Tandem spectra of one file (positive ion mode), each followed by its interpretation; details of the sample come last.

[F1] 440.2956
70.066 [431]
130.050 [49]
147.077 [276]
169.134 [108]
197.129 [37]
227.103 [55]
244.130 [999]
Likely formula C22H38N4O5 ([M+H]+, ion C22H39N4O5+). Likely class: Polypeptides. The selected precursor is its M+1 isotope peak. (p = 0.93). Eluted at 7.3 min.

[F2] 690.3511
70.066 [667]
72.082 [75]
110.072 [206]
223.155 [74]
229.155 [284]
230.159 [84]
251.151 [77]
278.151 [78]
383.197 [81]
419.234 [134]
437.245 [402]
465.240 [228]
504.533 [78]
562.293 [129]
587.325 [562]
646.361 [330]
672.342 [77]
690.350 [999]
Losses from the precursor: H2O to 672.342, CO2 to 646.361. Fragments with one fitting formula: 110.072 C5H8N3+. Eluted at 7.3 min.

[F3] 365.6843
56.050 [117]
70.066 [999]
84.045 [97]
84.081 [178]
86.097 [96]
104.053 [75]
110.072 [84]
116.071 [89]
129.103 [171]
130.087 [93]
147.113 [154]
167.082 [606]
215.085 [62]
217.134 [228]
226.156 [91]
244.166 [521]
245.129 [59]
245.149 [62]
Fragments with one fitting formula: 147.113 C6H15N2O2+, 130.087 C6H12NO2+, 129.103 C6H13N2O+, 116.071 C5H10NO2+, 110.072 C5H8N3+, 86.097 C5H12N+, 84.081 C5H10N+, 84.045 C4H6NO+. Eluted at 7.3 min.

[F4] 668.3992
70.066 [999] = C4H8N+
86.097 [429] = C5H12N+
98.061 [108] = C5H8NO+
126.055 [110] = C6H8NO2+
147.077 [168] = C5H11N2O3+
183.150 [341] = C10H19N2O+
211.145 [355] = C11H19N2O2+
212.103 [194] = C9H14N3O3+
229.155 [297] = C11H21N2O3+
244.130 [91] = C10H18N3O4+
248.124 [178] = C9H18N3O5+
308.198 [175] = C16H26N3O3+
312.193 [102] = C15H26N3O4+
421.283 [90] = C22H37N4O4+
440.252 [194] = C20H34N5O6+
458.261 [160]
555.315 [492] = C25H43N6O8+ loss of C6H11NO
668.400 [494] = C31H54N7O9+ precursor
[M+H]+ of C31H53N7O9; a weak lead is CCC(C)C(N)C(=O)N1CCCC1C(=O)N1CCCC1C(=O)NC(CC(C)C)C(=O)NC(C(=O)NC(CCC(N)=O)C(=O)O)C(C)O or something close to it. (p = 0.52). Eluted at 7.3 min.
Candidates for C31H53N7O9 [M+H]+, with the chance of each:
- CCC(C)C(N)C(=O)N1CCCC1C(=O)N1CCCC1C(=O)NC(CC(C)C)C(=O)NC(C(=O)NC(CCC(N)=O)C(=O)O)C(C)O 0.19
- other 0.81

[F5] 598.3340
70.066 [253] = C4H8N+
86.097 [93] = C5H12N+
110.072 [96] = C5H8N3+
115.088 [22] = C5H11N2O+
138.053 [28]
219.867 [25]
318.363 [25]
388.196 [188] = C14H26N7O6+
455.277 [179]
461.274 [27] = C22H38N4NaO5+ loss of C6H7N3O
501.281 [289] = C23H38N6NaO5+ loss of C5H7NO
554.742 [23]
598.335 [999] = C28H45N7NaO6+ precursor
Likely formula C28H45N7O6 ([M+Na]+, ion C28H45N7NaO6+). Likely class: Polypeptides. (p = 0.86). Eluted at 7.4 min.
Candidates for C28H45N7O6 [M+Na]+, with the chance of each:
- CC(C)CC(NC(=O)C1CCCN1C(=O)C(CC(C)C)NC(=O)C(N)Cc1cnc[nH]1)C(=O)N1CCCC1C(=O)O 0.08
- CCC(C)C(NC(=O)C1CCCN1C(=O)C(NC(=O)C(N)Cc1cnc[nH]1)C(C)CC)C(=O)N1CCCC1C(=O)O (in silico) 0.04
- other 0.88

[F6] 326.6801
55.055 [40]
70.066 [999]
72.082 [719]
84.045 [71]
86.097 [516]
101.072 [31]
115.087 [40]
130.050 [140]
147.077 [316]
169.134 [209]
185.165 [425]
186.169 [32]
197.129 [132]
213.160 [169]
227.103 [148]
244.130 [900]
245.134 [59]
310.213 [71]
Fragments with one fitting formula: 86.097 C5H12N+, 84.045 C4H6NO+. Eluted at 7.4 min.

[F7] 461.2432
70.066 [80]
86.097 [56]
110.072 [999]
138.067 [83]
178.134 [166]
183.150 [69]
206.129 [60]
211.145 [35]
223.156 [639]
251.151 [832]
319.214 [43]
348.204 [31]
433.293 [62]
Fragments with one fitting formula: 138.067 C6H8N3O+, 110.072 C5H8N3+, 86.097 C5H12N+. Eluted at 7.4 min.

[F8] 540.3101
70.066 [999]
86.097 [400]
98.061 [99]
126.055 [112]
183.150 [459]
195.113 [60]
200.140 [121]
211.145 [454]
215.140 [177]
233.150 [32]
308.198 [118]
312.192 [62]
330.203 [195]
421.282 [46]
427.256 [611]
Fragments with one fitting formula: 126.055 C6H8NO2+, 98.061 C5H8NO+, 86.097 C5H12N+. Eluted at 7.4 min.

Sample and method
Species: Pseudomonas frederiksbergensis
Instrument: Q Exactive
Preparation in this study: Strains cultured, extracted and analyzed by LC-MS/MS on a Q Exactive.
Strain: OS210
Data set: Tiny Earth JGI strains Batch 1
Tags: Tiny Earth, JGI, Antibiotic Discovery
MassIVE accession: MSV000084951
